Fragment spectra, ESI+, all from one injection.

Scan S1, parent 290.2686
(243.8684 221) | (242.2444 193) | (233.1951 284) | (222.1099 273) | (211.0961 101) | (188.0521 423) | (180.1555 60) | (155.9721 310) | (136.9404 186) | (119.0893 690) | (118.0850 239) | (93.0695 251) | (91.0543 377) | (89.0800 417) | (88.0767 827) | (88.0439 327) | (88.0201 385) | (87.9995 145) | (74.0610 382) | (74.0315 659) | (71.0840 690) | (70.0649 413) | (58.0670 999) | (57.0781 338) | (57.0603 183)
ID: Ion formula probably C16H36NO3+. A better scan would help confirm this. Some main peaks are unassigned, so the spectrum may be mixed. RT = 8.7 min

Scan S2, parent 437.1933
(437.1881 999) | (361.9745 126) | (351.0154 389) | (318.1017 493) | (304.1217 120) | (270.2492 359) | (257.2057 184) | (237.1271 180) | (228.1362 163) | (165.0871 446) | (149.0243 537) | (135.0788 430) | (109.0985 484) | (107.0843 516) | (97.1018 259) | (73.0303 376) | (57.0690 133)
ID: Fragments with one fitting formula: 97.1018 C7H13+, 57.0690 C4H9+. RT = 8.6 min

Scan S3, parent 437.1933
(437.1917 999) (precursor) | (366.3279 383) | (351.1161 157) | (307.1456 280) | (260.0827 129) | (250.1362 165) (C18H18O+•) | (239.0051 443) | (229.2394 179) | (214.2176 183) | (196.2083 425) | (148.1100 619) | (125.0967 191) (C8H13O+) | (111.0448 300) (C6H7O2+) | (109.1018 667) (C8H13+) | (104.1078 162) | (102.0905 179) | (94.0648 869) | (89.0589 243) | (81.0692 531) (C6H9+) | (57.0689 690) (C4H9+)
ID: Ion formula probably C24H30NaO6+. A better scan would help confirm this. RT = 8.7 min

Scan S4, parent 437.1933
(437.1948 909) (precursor) | (394.3614 272) | (351.1788 63) | (258.2778 297) | (254.2508 91) | (249.1351 448) | (120.0882 592) | (119.0848 102) (C9H11+) | (81.0679 150) | (79.0172 613) (C5H3O+) | (64.9766 191) | (57.0706 999) (C4H9+)
ID: Tentatively Eplerenone, COC(=O)C1CC2=CC(=O)CCC2(C)C23OC2CC2(C)C(CCC24CCC(=O)O4)C13 (C24H30O6, [M+Na]+). A better scan would help confirm this. RT = 8.6 min.
Candidates for C24H30O6 [M+Na]+, with the chance of each: Eplerenone, COC(=O)C1CC2=CC(=O)CCC2(C)C23OC2CC2(C)C(CCC24CCC(=O)O4)C13 (57%); something else (43%)

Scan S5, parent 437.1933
(437.1930 999) (precursor) | (411.4002 15) | (386.1925 17) | (378.1771 19) | (304.1279 10) (C15H21NaO5+•) | (253.1255 16) | (181.0858 23) (C10H13O3+) | (125.1317 21) (C9H17+) | (103.0754 19) (C5H11O2+) | (85.0998 10) | (71.0858 22) (C5H11+)
ID: Ion formula probably C24H30NaO6+. A better scan would help confirm this. RT = 8.6 min

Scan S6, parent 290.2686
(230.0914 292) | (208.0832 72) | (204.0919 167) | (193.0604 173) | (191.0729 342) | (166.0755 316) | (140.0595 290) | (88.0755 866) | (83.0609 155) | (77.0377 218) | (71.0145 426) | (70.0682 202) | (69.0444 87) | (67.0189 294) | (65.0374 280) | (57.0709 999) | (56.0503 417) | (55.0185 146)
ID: Ion formula probably C16H36NO3+. A better scan would help confirm this. RT = 8.6 min

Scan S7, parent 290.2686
(252.1217 64) | (202.0972 83) | (184.0710 88) | (184.0333 140) | (179.9398 58) | (175.0967 143) | (159.0942 100) | (151.9272 112) | (149.0199 47) | (121.0295 93) | (111.0436 121) | (101.9638 75) | (91.0570 66) | (88.0751 999) (C4H10NO+) | (69.0704 93) (C5H9+) | (60.0436 117) (C2H6NO+) | (57.0691 309) (C4H9+) | (56.0494 226) (C3H6N+)
ID: Ion C16H36NO3+, likely [M+H]+ of C16H35NO3; structure open. RT = 8.7 min.
Candidates for C16H32O3 [M+NH4]+, with the chance of each: hexadecaneperoxoic acid, CCCCCCCCCCCCCCCC(=O)OO (11%); hydroxyhexadecanoate, CCCCCCCCCCCCCCC(O)C(=O)O (6%); something else (83%)

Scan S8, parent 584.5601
(312.2971 147) | (311.2939 216) (C20H39O2+) | (284.2892 73) | (284.2645 98) | (283.2607 234) | (268.2596 42) | (147.1169 42) (C11H15+) | (137.1301 57) | (104.0702 70) | (95.0867 84) | (88.0778 65) | (87.0457 71) | (85.1012 243) (C6H13+) | (83.0859 144) (C6H11+) | (81.0705 195) (C6H9+) | (71.0863 72) (C5H11+) | (69.0695 64) (C5H9+) | (67.0539 74) (C5H7+) | (60.0436 132) | (58.0731 52) | (57.0698 999) (C4H9+) | (56.0568 87) | (56.0497 97) | (55.0543 254) (C4H7+) | (53.0395 91) (C4H5+)
ID: Ion C36H74NO4+, likely [M+NH4]+ of C36H70O4; structure open. RT = 8.6 min

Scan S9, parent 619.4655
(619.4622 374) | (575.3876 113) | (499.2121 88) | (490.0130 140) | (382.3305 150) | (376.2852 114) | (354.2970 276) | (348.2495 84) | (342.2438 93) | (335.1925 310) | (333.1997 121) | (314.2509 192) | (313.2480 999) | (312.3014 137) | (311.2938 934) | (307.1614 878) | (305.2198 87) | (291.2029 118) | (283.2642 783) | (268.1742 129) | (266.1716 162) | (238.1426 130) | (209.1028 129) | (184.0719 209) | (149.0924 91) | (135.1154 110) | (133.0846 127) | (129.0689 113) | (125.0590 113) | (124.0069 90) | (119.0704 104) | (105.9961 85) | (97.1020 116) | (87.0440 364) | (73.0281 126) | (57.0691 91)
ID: Fragments with one fitting formula: 129.0689 C10H9+, 119.0704 C5H11O3+, 97.1020 C7H13+, 87.0440 C4H7O2+, 73.0281 C3H5O2+, 57.0691 C4H9+. RT = 8.7 min

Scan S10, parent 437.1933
(437.1903 999) (precursor) | (353.0945 38) | (352.2095 533) | (295.1282 103) | (294.0738 148) | (293.1027 523) (C15H17O6+) | (282.2796 395) | (185.0404 253) | (167.0281 381) | (161.0938 465) (C9H14NaO+) | (121.1011 235) (C9H13+) | (89.0601 260) | (83.0864 419) (C6H11+) | (79.0533 108) (C6H7+)
ID: Ion formula probably C24H30NaO6+. A better scan would help confirm this. RT = 8.6 min

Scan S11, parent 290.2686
(258.1011 123) | (252.1252 228) | (248.1142 46) | (237.1129 64) | (195.0687 131) | (174.1030 134) | (165.0735 63) | (136.0891 43) | (133.0997 171) | (120.0793 158) | (118.0845 44) | (107.0830 50) | (107.0481 82) | (105.0699 151) (C8H9+) | (88.0755 999) (C4H10NO+) | (79.0561 46) | (74.0610 81) (C3H8NO+) | (58.0728 139) | (57.0699 49) (C4H9+) | (56.0496 470) (C3H6N+)
ID: Ion formula probably C16H36NO3+. RT = 8.6 min.
Candidates for C16H32O3 [M+NH4]+, with the chance of each: 16-hydroxypalmitic acid, O=C(O)CCCCCCCCCCCCCCCO (30%); hexadecaneperoxoic acid, CCCCCCCCCCCCCCCC(=O)OO (3%); something else (67%)

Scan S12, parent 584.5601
(311.2941 287) (C20H39O2+) | (283.2625 224) (C18H35O2+) | (161.0941 80) | (140.1424 65) | (109.1009 87) (C8H13+) | (97.1021 49) (C7H13+) | (96.0893 95) | (95.0834 59) | (93.0705 77) (C7H9+) | (88.0762 166) | (85.0646 103) (C5H9O+) | (83.0859 41) (C6H11+) | (81.0693 240) (C6H9+) | (73.0289 169) (C3H5O2+) | (71.0854 208) (C5H11+) | (69.0701 109) (C5H9+) | (57.0701 999) (C4H9+) | (55.0551 100) (C4H7+)
ID: Ion C36H74NO4+, likely [M+NH4]+ of C36H70O4; structure open. RT = 8.6 min

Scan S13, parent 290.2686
(237.1431 81) | (237.1005 551) | (220.0845 155) | (197.1047 117) | (112.0770 299) | (88.0749 504) (C4H10NO+) | (80.0488 392) (C5H6N+) | (58.0726 423) | (57.0710 198) | (56.0488 999) (C3H6N+)
ID: Ion formula probably C16H36NO3+. A better scan would help confirm this. RT = 8.6 min.
Candidates for C16H32O3 [M+NH4]+, with the chance of each: 16-hydroxypalmitic acid, O=C(O)CCCCCCCCCCCCCCCO (24%); hydroxyhexadecanoate, CCCCCCCCCCCCCCC(O)C(=O)O (3%); something else (73%)

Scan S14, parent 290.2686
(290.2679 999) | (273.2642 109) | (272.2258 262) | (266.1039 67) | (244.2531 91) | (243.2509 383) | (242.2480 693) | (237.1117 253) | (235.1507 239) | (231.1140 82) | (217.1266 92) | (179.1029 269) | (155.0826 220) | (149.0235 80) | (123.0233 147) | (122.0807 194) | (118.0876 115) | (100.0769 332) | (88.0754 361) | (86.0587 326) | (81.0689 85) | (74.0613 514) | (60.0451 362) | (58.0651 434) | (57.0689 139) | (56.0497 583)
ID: Ion C16H36NO3+, likely [M+H]+ of C16H35NO3; structure open. RT = 8.6 min

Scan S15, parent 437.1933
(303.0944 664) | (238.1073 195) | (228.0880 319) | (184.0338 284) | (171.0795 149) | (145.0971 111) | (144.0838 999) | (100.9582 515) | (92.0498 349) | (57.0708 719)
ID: Ion formula probably C24H30NaO6+. A better scan would help confirm this. Some main peaks are unassigned, so the spectrum may be mixed. RT = 8.7 min

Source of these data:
Source: Tunicata
MS platform: 6545 Q-TOF LC/MS
Preparation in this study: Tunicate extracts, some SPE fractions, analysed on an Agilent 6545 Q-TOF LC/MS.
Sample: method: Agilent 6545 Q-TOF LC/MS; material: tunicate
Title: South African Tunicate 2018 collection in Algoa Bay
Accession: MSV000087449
